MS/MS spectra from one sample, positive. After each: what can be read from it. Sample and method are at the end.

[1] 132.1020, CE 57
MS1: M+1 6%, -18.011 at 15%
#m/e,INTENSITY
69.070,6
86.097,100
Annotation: [M+H]+ of C6H13NO2; a weak lead is Isoleucine, CCC(C)C(N)C(=O)O or something close to it. Estimated probability 0.53. RT = 170 s.
Candidates for C6H13NO2 [M+H]+, with the chance of each: Isoleucine, CCC(C)C(N)C(=O)O (0.53); Leucine, CC(C)CC(N)C(=O)O (0.09); Norleucine, CCCCC(N)C(=O)O (0.03); none of these (0.35)
Assigned peaks: m/z 69.070 C5H9+; m/z 86.097 C5H12N+

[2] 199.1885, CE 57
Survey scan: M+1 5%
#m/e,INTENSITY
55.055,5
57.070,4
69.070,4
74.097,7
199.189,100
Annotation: Best ion formula, uncertain: C12H24NO+. What was isolated is the M+1 isotope of that ion. Estimated probability 0.70. RT = 170 s

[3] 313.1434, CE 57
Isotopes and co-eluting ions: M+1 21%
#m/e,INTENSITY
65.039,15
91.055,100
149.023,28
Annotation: Likely Benzyl butyl phthalate, CCCCOC(=O)c1ccccc1C(=O)OCc1ccccc1 or a close isomer (C19H20O4, [M+H]+). Class: Benzene and substituted derivatives. Estimated probability 0.85. RT = 170 s.
Candidates for C19H20O4 [M+H]+, with the chance of each: Benzyl butyl phthalate, CCCCOC(=O)c1ccccc1C(=O)OCc1ccccc1 (0.85); none of these (0.15)
Assigned peaks: m/z 65.039 C5H5+; m/z 91.055 C7H7+; m/z 149.023 C8H5O3+

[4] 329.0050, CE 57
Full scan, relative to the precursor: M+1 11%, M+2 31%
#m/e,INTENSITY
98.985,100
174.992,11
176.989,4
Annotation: Best ion formula, uncertain: C9H19Cl3O4P+. What was isolated is the M+2 isotope of that ion. Estimated probability 0.78. RT = 170 s

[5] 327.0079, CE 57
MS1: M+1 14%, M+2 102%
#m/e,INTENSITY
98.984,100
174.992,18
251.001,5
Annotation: Best ion formula, uncertain: C9H19Cl3O4P+. Estimated probability 0.88. RT = 171 s.
Candidates for C9H18Cl3O4P [M+H]+, with the chance of each: Tris(1-chloro-2-propyl)phosphate, CC(CCl)OP(=O)(OC(C)CCl)OC(C)CCl (0.30); Tris(2-chloropropyl) phosphate, CC(Cl)COP(=O)(OCC(C)Cl)OCC(C)Cl (0.04); none of these (0.66)

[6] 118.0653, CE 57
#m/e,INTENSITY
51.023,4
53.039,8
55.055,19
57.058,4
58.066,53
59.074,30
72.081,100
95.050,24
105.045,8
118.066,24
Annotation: Ion formula C8H8N+; adduct and structure open. The spectrum may be mixed. RT = 171 s

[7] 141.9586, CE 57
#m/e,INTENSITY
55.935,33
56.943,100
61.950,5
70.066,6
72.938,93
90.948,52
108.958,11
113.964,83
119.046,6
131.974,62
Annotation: Likely inorganic or metal-containing ion. Estimated probability 0.80. RT = 172 s

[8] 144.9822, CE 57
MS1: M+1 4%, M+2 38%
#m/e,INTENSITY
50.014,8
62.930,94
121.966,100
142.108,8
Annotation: Likely inorganic or metal-containing ion. Estimated probability 0.65. RT = 172 s

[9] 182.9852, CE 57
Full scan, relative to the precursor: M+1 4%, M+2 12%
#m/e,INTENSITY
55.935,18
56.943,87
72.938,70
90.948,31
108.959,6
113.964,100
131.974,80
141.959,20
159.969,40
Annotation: Likely inorganic or metal-containing ion. Estimated probability 0.80. RT = 172 s

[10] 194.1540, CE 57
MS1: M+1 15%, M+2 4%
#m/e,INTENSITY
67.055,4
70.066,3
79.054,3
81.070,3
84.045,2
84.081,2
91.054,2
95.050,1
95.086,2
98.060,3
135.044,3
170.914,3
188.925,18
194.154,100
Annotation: Ion formula C12H20NO+; adduct and structure open. RT = 172 s

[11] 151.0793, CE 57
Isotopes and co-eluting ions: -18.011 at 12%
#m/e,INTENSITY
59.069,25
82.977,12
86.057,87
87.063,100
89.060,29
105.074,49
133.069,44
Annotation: Neutral losses: H2O to 133.069, CH2O2 to 105.074, CH2O2 + H2O to 87.063. Small ions: 89.060 C4H9O2+. Possible markers: 89.060 (polyethylene glycol unit). No confident formula. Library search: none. RT = 173 s

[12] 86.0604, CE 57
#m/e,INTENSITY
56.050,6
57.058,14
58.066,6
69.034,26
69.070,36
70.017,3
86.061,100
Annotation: C4H8NO+; most likely C4H7NO as [M+H]+. No structure assigned. Estimated probability 0.94. The spectrum may be mixed. RT = 173 s.
Candidates, with the chance of each: 2-Pyrrolidinone, OC1=NCCC1 as [M+H]+ (0.12); gamma-Aminobutyric acid, NCCCC(=O)O as [M+H-H2O]+ (0.04); none of these (0.84)
Assigned peaks: m/z 56.050 C3H6N+; m/z 58.066 C3H8N+; m/z 69.034 C4H5O+; m/z 86.061 precursor

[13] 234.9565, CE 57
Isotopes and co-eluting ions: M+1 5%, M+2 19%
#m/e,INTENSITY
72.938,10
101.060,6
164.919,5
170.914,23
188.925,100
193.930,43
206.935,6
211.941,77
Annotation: Likely inorganic or metal-containing ion. Estimated probability 0.80. RT = 173 s

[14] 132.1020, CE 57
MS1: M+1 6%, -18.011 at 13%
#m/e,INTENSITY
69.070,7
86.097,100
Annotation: C6H14NO2+; most likely C6H13NO2 as [M+H]+. No structure assigned. Estimated probability 0.78. RT = 174 s.
Candidates for C6H13NO2 [M+H]+, with the chance of each: Leucine, CC(C)CC(N)C(=O)O (0.35); Isoleucine, CCC(C)C(N)C(=O)O (0.07); none of these (0.58)
Assigned peaks: m/z 69.070 C5H9+; m/z 86.097 C5H12N+

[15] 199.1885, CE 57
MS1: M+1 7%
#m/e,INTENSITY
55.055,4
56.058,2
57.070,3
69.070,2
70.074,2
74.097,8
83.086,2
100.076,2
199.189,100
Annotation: [M+H]+ of C12H23NO; best candidate, uncertain: Azacyclotridecan-2-one, O=C1CCCCCCCCCCCN1. What was isolated is the M+1 isotope of that ion. Estimated probability 0.51. RT = 174 s

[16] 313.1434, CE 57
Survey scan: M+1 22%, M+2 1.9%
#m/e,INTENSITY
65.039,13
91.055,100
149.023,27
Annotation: Likely Benzyl butyl phthalate, CCCCOC(=O)c1ccccc1C(=O)OCc1ccccc1 or a close isomer (C19H20O4, [M+H]+). Estimated probability 0.85. RT = 175 s.
Candidates for C19H20O4 [M+H]+, with the chance of each: Benzyl butyl phthalate, CCCCOC(=O)c1ccccc1C(=O)OCc1ccccc1 (0.85); none of these (0.15)
Assigned peaks: m/z 65.039 C5H5+; m/z 91.055 C7H7+; m/z 149.023 C8H5O3+

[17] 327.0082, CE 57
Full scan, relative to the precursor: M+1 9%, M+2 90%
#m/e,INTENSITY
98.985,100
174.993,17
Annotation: Best ion formula, uncertain: C9H19Cl3O4P+. Estimated probability 0.80. RT = 175 s.
Candidates for C9H18Cl3O4P [M+H]+, with the chance of each: Tris(2-chloropropyl) phosphate, CC(Cl)COP(=O)(OCC(C)Cl)OCC(C)Cl (0.39); Tris(1-chloro-2-propyl)phosphate, CC(CCl)OP(=O)(OC(C)CCl)OC(C)CCl (0.17); bis(1-chloropropan-2-yl) 2-chloropropyl phosphate, CC(Cl)COP(=O)(OC(C)CCl)OC(C)CCl (0.06); 1-chloropropan-2-yl bis(2-chloropropyl) phosphate, CC(Cl)COP(=O)(OCC(C)Cl)OC(C)CCl (0.04); Tris(3-chloropropyl) phosphate, O=P(OCCCCl)(OCCCCl)OCCCCl (0.04); none of these (0.30)

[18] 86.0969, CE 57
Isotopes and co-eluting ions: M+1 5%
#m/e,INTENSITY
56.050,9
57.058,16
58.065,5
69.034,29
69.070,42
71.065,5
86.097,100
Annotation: C5H12N+; most likely C5H11N as [M+H]+. No structure assigned. Estimated probability 0.79. RT = 176 s.
Candidates for C5H11N [M+H]+, with the chance of each: pentan-2-imine, CCCC(C)=N (0.15); Piperidine, C1CCNCC1 (0.10); none of these (0.75)
Assigned peaks: m/z 56.050 C3H6N+; m/z 58.065 C3H8N+; m/z 69.070 C5H9+; m/z 86.097 precursor

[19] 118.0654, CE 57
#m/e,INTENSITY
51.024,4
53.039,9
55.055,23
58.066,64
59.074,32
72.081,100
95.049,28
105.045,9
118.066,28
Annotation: Ion formula C8H8N+; adduct and structure open. The spectrum may be mixed. RT = 176 s

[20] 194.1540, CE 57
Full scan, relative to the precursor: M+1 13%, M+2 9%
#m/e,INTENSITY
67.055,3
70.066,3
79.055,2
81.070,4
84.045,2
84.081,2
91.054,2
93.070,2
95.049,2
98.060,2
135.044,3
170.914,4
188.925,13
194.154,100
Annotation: Ion formula C12H20NO+; adduct and structure open. Estimated probability 0.99. RT = 177 s.
Assigned peaks: m/z 67.055 C5H7+; m/z 70.066 C4H8N+; m/z 79.055 C6H7+; m/z 81.070 C6H9+; m/z 84.045 C4H6NO+; m/z 84.081 C5H10N+; m/z 91.054 C7H7+; m/z 93.070 C7H9+; m/z 95.049 C6H7O+; m/z 98.060 C5H8NO+; m/z 194.154 precursor

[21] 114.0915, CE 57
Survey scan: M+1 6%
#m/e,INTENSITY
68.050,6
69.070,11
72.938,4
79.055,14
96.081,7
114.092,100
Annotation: [M+H]+ of C6H11NO; a weak lead is Caprolactam, OC1=NCCCCC1 or something close to it. Estimated probability 0.63. RT = 179 s.
Candidates, with the chance of each: Aminocaproic acid, NCCCCCC(=O)O as [M+H-H2O]+ (0.16); Caprolactam, OC1=NCCCCC1 as [M+H]+ (0.08); none of these (0.76)
Assigned peaks: m/z 68.050 C4H6N+; m/z 69.070 C5H9+; m/z 79.055 C6H7+; m/z 96.081 C6H10N+; m/z 114.092 precursor

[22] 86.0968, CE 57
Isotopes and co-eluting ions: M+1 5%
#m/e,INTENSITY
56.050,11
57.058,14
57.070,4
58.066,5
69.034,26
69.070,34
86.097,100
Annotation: C5H12N+; most likely C5H11N as [M+H]+. No structure assigned. Estimated probability 0.79. RT = 180 s.
Candidates for C5H11N [M+H]+, with the chance of each: pentan-2-imine, CCCC(C)=N (0.15); Piperidine, C1CCNCC1 (0.10); none of these (0.75)
Assigned peaks: m/z 56.050 C3H6N+; m/z 57.070 C4H9+; m/z 58.066 C3H8N+; m/z 69.070 C5H9+; m/z 86.097 precursor

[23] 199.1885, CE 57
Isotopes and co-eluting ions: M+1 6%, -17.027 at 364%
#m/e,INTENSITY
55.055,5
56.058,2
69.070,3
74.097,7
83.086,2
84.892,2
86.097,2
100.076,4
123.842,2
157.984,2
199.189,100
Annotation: [M+H]+ of C12H23NO; best candidate, uncertain: Azacyclotridecan-2-one, O=C1CCCCCCCCCCCN1. What was isolated is the M+1 isotope of that ion. Estimated probability 0.55. RT = 180 s

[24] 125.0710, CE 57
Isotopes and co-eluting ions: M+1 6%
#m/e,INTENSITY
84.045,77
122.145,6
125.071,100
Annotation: Ion formula C6H9N2O+; adduct and structure open. Class: Diazines. A better scan would help confirm this. Estimated probability 0.98. RT = 180 s.
Assigned peaks: m/z 84.045 C4H6NO+; m/z 125.071 precursor

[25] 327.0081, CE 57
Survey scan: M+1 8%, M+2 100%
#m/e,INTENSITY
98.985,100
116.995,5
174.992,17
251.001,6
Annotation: Best ion formula, uncertain: C9H19Cl3O4P+. Estimated probability 0.88. RT = 181 s.
Candidates for C9H18Cl3O4P [M+H]+, with the chance of each: Tris(1-chloro-2-propyl)phosphate, CC(CCl)OP(=O)(OC(C)CCl)OC(C)CCl (0.30); Tris(2-chloropropyl) phosphate, CC(Cl)COP(=O)(OCC(C)Cl)OCC(C)Cl (0.04); none of these (0.66)

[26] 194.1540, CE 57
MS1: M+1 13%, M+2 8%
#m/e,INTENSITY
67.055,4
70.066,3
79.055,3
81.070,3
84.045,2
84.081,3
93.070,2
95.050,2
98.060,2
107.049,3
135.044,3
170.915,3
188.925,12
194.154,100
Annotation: Ion formula C12H20NO+; adduct and structure open. Estimated probability 0.99. RT = 182 s.
Assigned peaks: m/z 67.055 C5H7+; m/z 70.066 C4H8N+; m/z 79.055 C6H7+; m/z 81.070 C6H9+; m/z 84.045 C4H6NO+; m/z 84.081 C5H10N+; m/z 93.070 C7H9+; m/z 95.050 C6H7O+; m/z 98.060 C5H8NO+; m/z 107.049 C7H7O+; m/z 194.154 precursor

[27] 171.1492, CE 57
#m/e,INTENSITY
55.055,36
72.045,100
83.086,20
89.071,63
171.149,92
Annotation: C9H19N2O+; most likely C9H18N2O as [M+H]+. No structure assigned. Estimated probability 0.90. RT = 182 s.
Candidates for C9H18N2O [M+H]+, with the chance of each: 3-Cyclohexyl-1,1-dimethylurea, CN(C)C(=O)NC1CCCCC1 (0.28); none of these (0.72)
Assigned peaks: m/z 55.055 C4H7+; m/z 72.045 C3H6NO+; m/z 83.086 C6H11+; m/z 89.071 C3H9N2O+; m/z 171.149 precursor

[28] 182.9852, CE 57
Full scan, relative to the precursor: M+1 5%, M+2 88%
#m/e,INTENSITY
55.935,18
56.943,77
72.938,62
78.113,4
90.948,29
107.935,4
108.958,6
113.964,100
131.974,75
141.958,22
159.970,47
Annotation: Likely inorganic or metal-containing ion. Estimated probability 0.80. RT = 182 s

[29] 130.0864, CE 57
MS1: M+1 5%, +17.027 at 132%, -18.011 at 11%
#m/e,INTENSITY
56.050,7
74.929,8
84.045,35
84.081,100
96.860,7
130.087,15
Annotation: [M+H]+ of C6H11NO2; best candidate, uncertain: Pipecolic acid, O=C(O)C1CCCCN1. Class: Carboxylic acids and derivatives. Estimated probability 0.69. RT = 182 s.
Candidates for C6H11NO2 [M+H]+, with the chance of each: Pipecolic acid, O=C(O)C1CCCCN1 (0.69); none of these (0.31)
Assigned peaks: m/z 56.050 C3H6N+; m/z 84.045 C4H6NO+; m/z 84.081 C5H10N+; m/z 130.087 precursor

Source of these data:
MS platform: Thermo Q Exactive HF hybrid Orbitrap
Sample metadata: run type: blank
Project: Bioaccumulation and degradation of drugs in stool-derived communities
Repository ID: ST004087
